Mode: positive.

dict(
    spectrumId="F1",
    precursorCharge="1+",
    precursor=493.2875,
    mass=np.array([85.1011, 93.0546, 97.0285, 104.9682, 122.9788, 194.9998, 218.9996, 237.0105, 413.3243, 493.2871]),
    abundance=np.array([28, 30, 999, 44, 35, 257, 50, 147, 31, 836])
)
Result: By mass alone: 97.0285 C5H5O2+. Candidate ion formulas, none certain: C21H41N4O9+ (69% of fragment height). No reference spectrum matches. Retention time: 348 s.

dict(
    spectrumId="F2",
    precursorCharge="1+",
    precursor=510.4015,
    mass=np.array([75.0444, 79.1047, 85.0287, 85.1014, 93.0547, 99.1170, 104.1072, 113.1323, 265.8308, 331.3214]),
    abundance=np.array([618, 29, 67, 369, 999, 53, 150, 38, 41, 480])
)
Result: Candidate ion formulas, none certain: C26H56NO8+ (92% of fragment height). Assuming C26H56NO8+: assigned ions: 331.3214 C20H43O3+, 99.1170 C7H15+, 93.0547 C3H9O3+, 85.1014 C6H13+, 85.0287 C4H5O2+, 75.0444 C3H7O2+. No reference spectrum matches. Retention time: 349 s.

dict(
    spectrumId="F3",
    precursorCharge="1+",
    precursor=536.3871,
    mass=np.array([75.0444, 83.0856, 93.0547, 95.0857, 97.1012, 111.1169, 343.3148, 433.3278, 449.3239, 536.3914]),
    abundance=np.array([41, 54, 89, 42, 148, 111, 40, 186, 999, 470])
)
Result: By mass alone: 111.1169 C8H15+, 97.1012 C7H13+, 93.0547 C3H9O3+, 83.0856 C6H11+. No formula scored well. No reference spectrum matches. Retention time: 350 s.

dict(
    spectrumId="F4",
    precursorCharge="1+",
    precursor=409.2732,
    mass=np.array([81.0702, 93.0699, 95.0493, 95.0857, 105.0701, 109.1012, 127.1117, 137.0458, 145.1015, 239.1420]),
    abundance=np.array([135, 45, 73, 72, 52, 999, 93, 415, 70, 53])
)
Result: Ion formula probably C27H37O3+. A better scan would help confirm this. Retention time: 352 s.
Chance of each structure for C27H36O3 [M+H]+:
  14% Apo-10'-violaxanthal, CC(C=CC=O)=CC=CC=C(C)C=CC=C(C)C=CC12OC1(C)CC(O)CC2(C)C
  3% CC(C=CC=O)=CC=CC=C(C)C=CC=C(C)C1C=C2C(C)(C)CC(O)CC2(C)O1 (in silico)
  83% not listed
Peak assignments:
  81.0702 C6H9+
  93.0699 C7H9+
  95.0493 C6H7O+
  95.0857 C7H11+
  105.0701 C8H9+
  109.1012 C8H13+
  127.1117 C8H15O+
  145.1015 C11H13+

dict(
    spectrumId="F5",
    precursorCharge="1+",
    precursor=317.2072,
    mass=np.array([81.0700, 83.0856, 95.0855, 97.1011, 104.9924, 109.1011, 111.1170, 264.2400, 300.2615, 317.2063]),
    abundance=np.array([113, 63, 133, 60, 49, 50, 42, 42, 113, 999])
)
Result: By mass alone: 111.1170 C8H15+, 109.1011 C8H13+, 97.1011 C7H13+, 95.0855 C7H11+, 83.0856 C6H11+, 81.0700 C6H9+. No formula scored well. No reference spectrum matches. Retention time: 354 s.

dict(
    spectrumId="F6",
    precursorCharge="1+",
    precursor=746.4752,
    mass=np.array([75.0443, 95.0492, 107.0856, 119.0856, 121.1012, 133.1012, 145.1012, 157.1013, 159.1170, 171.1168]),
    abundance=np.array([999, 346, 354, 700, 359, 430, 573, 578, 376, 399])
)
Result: By mass alone: 171.1168 C13H15+, 159.1170 C12H15+, 157.1013 C12H13+, 145.1012 C11H13+, 133.1012 C10H13+, 121.1012 C9H13+, 119.0856 C9H11+, 107.0856 C8H11+, 95.0492 C6H7O+, 75.0443 C3H7O2+. Candidate ion formulas, none certain: C42H69NO8P+ (100% of fragment height). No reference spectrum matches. Retention time: 356 s.

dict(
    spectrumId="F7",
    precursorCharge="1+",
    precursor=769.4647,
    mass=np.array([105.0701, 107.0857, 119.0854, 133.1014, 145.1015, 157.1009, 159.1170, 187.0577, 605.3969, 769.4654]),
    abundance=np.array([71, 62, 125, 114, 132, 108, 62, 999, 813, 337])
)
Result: C46H66NaO8+; most likely C46H66O8 as [M+Na]+. No structure assigned. Likely class: Prenol lipids. Retention time: 357 s.
Peak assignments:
  105.0701 C8H9+
  107.0857 C8H11+
  119.0854 C9H11+
  133.1014 C10H13+
  145.1015 C11H13+
  157.1009 C12H13+
  159.1170 C12H15+
  187.0577 C6H12NaO5+
  605.3969 C40H54NaO3+ (C6H12O5 lost)
  769.4654 C46H66NaO8+ (precursor)

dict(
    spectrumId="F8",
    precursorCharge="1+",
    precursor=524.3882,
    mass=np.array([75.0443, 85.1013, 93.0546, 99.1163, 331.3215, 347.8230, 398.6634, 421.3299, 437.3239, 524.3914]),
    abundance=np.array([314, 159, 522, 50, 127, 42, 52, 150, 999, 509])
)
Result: By mass alone: 99.1163 C7H15+, 93.0546 C3H9O3+, 85.1013 C6H13+, 75.0443 C3H7O2+. No formula scored well. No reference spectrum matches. Retention time: 358 s.

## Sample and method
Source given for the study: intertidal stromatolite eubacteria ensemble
Acquired on: Q Exactive
Preparation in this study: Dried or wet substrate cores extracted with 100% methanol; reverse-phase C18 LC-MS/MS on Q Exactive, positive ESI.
This injection: core depth: top; method: C18 reverse phase, positive ESI, Q Exactive; setting: Middle of pool; time: day 2; material: stromatolite substrate core; extract: methanol (100%)
Data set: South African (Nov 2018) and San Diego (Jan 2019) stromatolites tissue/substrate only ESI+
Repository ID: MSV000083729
